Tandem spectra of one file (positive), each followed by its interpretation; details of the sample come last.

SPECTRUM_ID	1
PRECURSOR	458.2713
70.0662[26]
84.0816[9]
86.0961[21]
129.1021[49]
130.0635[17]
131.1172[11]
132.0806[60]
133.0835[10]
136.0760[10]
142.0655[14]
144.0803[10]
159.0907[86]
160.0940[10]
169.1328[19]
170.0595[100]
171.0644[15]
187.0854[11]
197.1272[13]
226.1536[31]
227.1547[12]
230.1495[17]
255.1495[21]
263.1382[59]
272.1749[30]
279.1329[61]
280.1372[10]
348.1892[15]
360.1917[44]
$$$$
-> Low-mass fragments fit 159.0907 C10H11N2+, 144.0803 C10H10N+, 142.0655 C10H8N+, 136.0760 C8H10NO+, 132.0806 C9H10N+, 86.0961 C5H12N+, 84.0816 C5H10N+. Possible markers: 159.0907 (tryptophan immonium), 86.0961 (leucine or isoleucine immonium). RT 230 s.

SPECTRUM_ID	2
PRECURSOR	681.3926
86.0961[3]
101.0720[2]
198.0867[4]
211.1454[2]
215.1146[2]
225.0964[3]
226.0810[5] [C9H12N3O4+]
229.1543[23] [C11H21N2O3+]
230.1573[4]
243.1078[19]
311.1718[2]
326.2073[100]
327.2103[18]
328.2006[3]
338.1837[4]
339.1661[2]
340.1604[2]
356.1920[9]
368.6808[11]
369.1839[5]
439.2886[3]
453.2468[3]
622.0294[4]
663.3843[2]
681.3922[6] [C31H53N8O9+ precursor]
$$$$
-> Tentatively CCC(C)C(NC(=O)C(CC(N)=O)NC(=O)C(N)CCC(N)=O)C(=O)N1CCCC1C(=O)N1CCCC1C(=O)NC(CC(C)C)C(=O)O or a related isomer (C31H52N8O9, [M+H]+). Estimated probability 0.51. RT 230 s.
Ranked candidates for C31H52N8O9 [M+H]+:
- CCC(C)C(NC(=O)C(CC(N)=O)NC(=O)C(N)CCC(N)=O)C(=O)N1CCCC1C(=O)N1CCCC1C(=O)NC(CC(C)C)C(=O)O, p=14%
- none of these, p=86%

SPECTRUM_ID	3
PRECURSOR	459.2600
70.0656[22] [C4H8N+]
86.0964[15] [C5H12N+]
129.1019[49] [C6H13N2O+]
130.0657[22] [C9H8N+]
131.1191[12]
132.0795[55]
136.0748[11] [C8H10NO+]
142.0647[9] [C10H8N+]
159.0909[90] [C10H11N2+]
169.1328[20] [C9H17N2O+]
170.0595[100] [C11H8NO+]
171.0627[12]
187.0852[11]
197.1280[20] [C10H17N2O2+]
200.1431[10] [C14H18N+]
226.1557[26]
227.1541[9] [C15H19N2+]
230.1486[12] [C10H20N3O3+]
242.1464[9]
255.1499[11] [C16H19N2O+]
263.1382[81] [C14H19N2O3+]
264.1411[11]
272.1746[27] [C16H22N3O+]
279.1330[63] [C14H19N2O4+]
280.1354[12]
348.1907[35] [C18H26N3O4+]
360.1914[55] [C19H26N3O4+ loss of C5H9NO]
361.1954[15]
$$$$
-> Likely formula C24H34N4O5 ([M+H]+, ion C24H35N4O5+). Class: Polypeptides. Estimated probability 0.88. RT 229 s.
Ranked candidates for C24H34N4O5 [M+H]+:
- CC(C)C(N)C(=O)N1CCCC1C(=O)N1CCCC1C(=O)NC(Cc1ccccc1)C(=O)O (in silico), p=14%
- none of these, p=86%

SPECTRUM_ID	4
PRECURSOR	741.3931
70.0659[3] [C4H8N+]
120.0802[3] [C8H10N+]
155.0807[9] [C7H11N2O2+]
183.1490[7] [C10H19N2O+]
217.1331[10] [C13H17N2O+]
230.1129[43] [C9H16N3O4+]
231.1160[6]
240.1705[4] [C12H22N3O2+]
245.1271[6] [C14H17N2O2+]
252.1337[6] [C12H18N3O3+]
268.1659[3] [C13H22N3O3+]
302.1495[6] [C16H20N3O3+]
337.2234[21]
338.2278[4]
365.2181[22]
366.2231[5]
371.2061[3]
399.2015[4]
440.2472[3]
484.2927[31]
485.2952[9]
497.2733[4]
512.2862[39]
513.2883[12]
594.3250[12]
595.3280[3]
724.3656[4] [C36H50N7O9+ loss of NH3]
741.3947[100] [C36H53N8O9+ precursor]
$$$$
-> Tentatively CCC(C)C(NC(=O)C1CCCN1C(=O)CNC(=O)C1CCCN1C(=O)C(N)Cc1ccccc1)C(=O)N1CCCC1C(=O)NC(CC(N)=O)C(=O)O or a related isomer (C36H52N8O9, [M+H]+). Estimated probability 0.54. RT 235 s.
Ranked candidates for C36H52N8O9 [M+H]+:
- CCC(C)C(NC(=O)C1CCCN1C(=O)CNC(=O)C1CCCN1C(=O)C(N)Cc1ccccc1)C(=O)N1CCCC1C(=O)NC(CC(N)=O)C(=O)O, p=54%
- CC(C)CC(NC(=O)C1CCCN1C(=O)CNC(=O)C1CCCN1C(=O)C(N)Cc1ccccc1)C(=O)N1CCCC1C(=O)NC(CC(N)=O)C(=O)O (in silico), p=3%
- none of these, p=43%

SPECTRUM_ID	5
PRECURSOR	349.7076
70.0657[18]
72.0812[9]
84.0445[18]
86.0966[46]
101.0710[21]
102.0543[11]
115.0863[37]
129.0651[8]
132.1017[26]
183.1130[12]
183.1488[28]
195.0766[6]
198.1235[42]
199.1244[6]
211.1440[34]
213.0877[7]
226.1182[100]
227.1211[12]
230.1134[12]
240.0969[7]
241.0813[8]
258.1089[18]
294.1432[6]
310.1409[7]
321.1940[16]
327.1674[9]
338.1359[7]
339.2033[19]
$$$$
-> Low-mass fragments fit 129.0651 C5H9N2O2+, 115.0863 C5H11N2O+, 102.0543 C4H8NO2+, 101.0710 C4H9N2O+, 86.0966 C5H12N+, 84.0445 C4H6NO+, 72.0812 C4H10N+, 70.0657 C4H8N+. Possible markers: 86.0966 (leucine or isoleucine immonium), 84.0445 (glutamate or glutamine fragment), 70.0657 (proline immonium). RT 231 s.

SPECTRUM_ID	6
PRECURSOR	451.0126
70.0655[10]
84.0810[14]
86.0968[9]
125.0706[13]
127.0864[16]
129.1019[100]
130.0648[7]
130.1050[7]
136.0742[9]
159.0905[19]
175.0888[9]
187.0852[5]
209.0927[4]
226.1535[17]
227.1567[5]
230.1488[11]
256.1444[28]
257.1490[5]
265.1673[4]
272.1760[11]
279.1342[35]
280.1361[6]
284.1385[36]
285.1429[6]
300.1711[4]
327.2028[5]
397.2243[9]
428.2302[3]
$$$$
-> Low-mass fragments fit 130.0648 C9H8N+, 86.0968 C5H12N+, 84.0810 C5H10N+, 70.0655 C4H8N+. RT 231 s.

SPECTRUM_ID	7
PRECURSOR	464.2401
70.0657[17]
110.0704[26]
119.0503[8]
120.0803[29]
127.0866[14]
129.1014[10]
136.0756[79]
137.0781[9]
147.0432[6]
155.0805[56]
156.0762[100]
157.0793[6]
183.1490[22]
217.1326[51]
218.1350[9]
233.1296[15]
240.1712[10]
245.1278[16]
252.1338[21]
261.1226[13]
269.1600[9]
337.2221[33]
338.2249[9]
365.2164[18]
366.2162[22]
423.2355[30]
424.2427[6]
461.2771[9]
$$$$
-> Low-mass fragments fit 156.0762 C6H10N3O2+, 136.0756 C8H10NO+, 127.0866 C6H11N2O+, 120.0803 C8H10N+, 110.0704 C5H8N3+, 70.0657 C4H8N+. Possible markers: 136.0756 (tyrosine immonium), 120.0803 (phenylalanine immonium), 110.0704 (histidine immonium). Candidate ion formulas, none certain: C24H30N7O3+, score 0.09. RT 234 s.

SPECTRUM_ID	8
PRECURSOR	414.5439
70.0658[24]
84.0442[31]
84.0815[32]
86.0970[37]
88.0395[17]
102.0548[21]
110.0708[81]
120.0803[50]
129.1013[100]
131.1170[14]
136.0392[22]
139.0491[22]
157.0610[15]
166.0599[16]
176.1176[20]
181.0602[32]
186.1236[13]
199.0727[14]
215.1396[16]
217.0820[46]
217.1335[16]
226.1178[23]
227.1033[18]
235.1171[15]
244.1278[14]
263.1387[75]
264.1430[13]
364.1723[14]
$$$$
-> Low-mass fragments fit 139.0491 C6H7N2O2+, 120.0803 C8H10N+, 110.0708 C5H8N3+, 102.0548 C4H8NO2+, 88.0395 C3H6NO2+, 86.0970 C5H12N+, 84.0815 C5H10N+, 84.0442 C4H6NO+, 70.0658 C4H8N+. Possible markers: 120.0803 (phenylalanine immonium), 110.0708 (histidine immonium), 86.0970 (leucine or isoleucine immonium). RT 228 s.

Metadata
Source given for the study: food metagenome
Instrument: maXis
Sample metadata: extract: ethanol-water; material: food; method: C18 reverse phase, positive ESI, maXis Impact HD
Title: GFOP - Food - Plate1-26;28
Tags: Food, Global FoodOmics, GFOP, Beverage
Repository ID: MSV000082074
